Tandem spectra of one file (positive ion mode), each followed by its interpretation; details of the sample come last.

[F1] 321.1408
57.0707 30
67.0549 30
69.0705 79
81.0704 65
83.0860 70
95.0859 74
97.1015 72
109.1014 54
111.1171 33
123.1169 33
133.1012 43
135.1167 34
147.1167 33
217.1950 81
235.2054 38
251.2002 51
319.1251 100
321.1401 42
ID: Small ions: 133.1012 C10H13+, 123.1169 C9H15+, 111.1171 C8H15+, 109.1014 C8H13+, 97.1015 C7H13+, 95.0859 C7H11+, 83.0860 C6H11+, 81.0704 C6H9+, 69.0705 C5H9+, 67.0549 C5H7+. It comes off at 1657 s.

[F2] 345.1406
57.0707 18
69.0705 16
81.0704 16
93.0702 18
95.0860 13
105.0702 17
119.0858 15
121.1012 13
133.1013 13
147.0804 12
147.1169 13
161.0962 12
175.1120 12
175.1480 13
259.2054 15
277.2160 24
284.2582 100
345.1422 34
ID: Small ions: 161.0962 C11H13O+, 147.1169 C11H15+, 147.0804 C10H11O+, 133.1013 C10H13+, 121.1012 C9H13+, 119.0858 C9H11+, 105.0702 C8H9+, 95.0860 C7H11+, 93.0702 C7H9+, 81.0704 C6H9+, 69.0705 C5H9+. It comes off at 1658 s.

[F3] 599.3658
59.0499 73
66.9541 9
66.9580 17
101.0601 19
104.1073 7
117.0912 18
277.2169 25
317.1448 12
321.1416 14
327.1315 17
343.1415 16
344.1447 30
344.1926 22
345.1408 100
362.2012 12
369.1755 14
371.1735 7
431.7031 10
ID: Small ions: 117.0912 C6H13O2+, 104.1073 C5H14NO+, 101.0601 C5H9O2+. It comes off at 1658 s.

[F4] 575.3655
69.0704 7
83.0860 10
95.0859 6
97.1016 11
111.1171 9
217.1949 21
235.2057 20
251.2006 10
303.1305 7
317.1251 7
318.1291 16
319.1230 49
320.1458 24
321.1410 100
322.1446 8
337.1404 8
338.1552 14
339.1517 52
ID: Small ions: 111.1171 C8H15+, 97.1016 C7H13+, 95.0859 C7H11+, 83.0860 C6H11+, 69.0704 C5H9+. It comes off at 1658 s.

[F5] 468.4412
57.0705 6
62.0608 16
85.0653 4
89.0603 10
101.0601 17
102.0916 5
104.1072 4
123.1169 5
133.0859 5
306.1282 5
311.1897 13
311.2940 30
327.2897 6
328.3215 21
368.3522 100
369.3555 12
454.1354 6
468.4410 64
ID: [M+H]+ of C29H57NO3; probably CCCCCCCCCCCCCCCCCC(=O)OCCN1C(C)(C)CC(O)CC1(C)C or a near isomer. (p = 0.70). It comes off at 1658 s.
Peaks: 57.0705 C4H9+; 62.0608 C2H8NO+; 85.0653 C5H9O+; 101.0601 C5H9O2+; 102.0916 C5H12NO+; 104.1072 C5H14NO+; 123.1169 C9H15+; 327.2897 C20H39O3+; 328.3215 C20H42NO2+; 368.3522 C23H46NO2+; 468.4410 C29H58NO3+ (precursor)
Structure candidates for C29H57NO3 [M+H]+, most likely first: 0.70 CCCCCCCCCCCCCCCCCC(=O)OCCN1C(C)(C)CC(O)CC1(C)C; 0.30 other

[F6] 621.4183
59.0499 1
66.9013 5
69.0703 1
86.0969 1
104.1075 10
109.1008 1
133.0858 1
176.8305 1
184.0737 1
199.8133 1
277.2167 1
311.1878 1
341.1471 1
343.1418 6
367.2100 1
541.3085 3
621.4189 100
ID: Small ions: 133.0858 C6H13O3+, 104.1075 C5H14NO+, 86.0969 C5H12N+, 69.0703 C5H9+. It comes off at 1658 s.

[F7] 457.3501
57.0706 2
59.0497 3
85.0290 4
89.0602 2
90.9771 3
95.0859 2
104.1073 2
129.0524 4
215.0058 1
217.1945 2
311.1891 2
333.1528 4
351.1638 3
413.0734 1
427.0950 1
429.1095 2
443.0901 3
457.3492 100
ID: Small ions: 104.1073 C5H14NO+, 95.0859 C7H11+, 89.0602 C4H9O2+, 85.0290 C4H5O2+, 59.0497 C3H7O+, 57.0706 C4H9+. It comes off at 1658 s.

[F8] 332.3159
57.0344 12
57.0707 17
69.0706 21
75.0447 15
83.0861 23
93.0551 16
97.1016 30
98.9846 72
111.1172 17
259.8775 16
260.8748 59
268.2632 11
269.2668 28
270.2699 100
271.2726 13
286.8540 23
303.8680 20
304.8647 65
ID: Ion formula probably C19H42NO3+. Much of the strong signal is not assigned to this ion. It comes off at 1659 s.

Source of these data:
Source: Bathymodiolus puteoserpentis
Instrument: Q Exactive
Preparation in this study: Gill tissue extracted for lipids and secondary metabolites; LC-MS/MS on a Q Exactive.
Material: gill tissue
Study: Bathymodiolus comp
MassIVE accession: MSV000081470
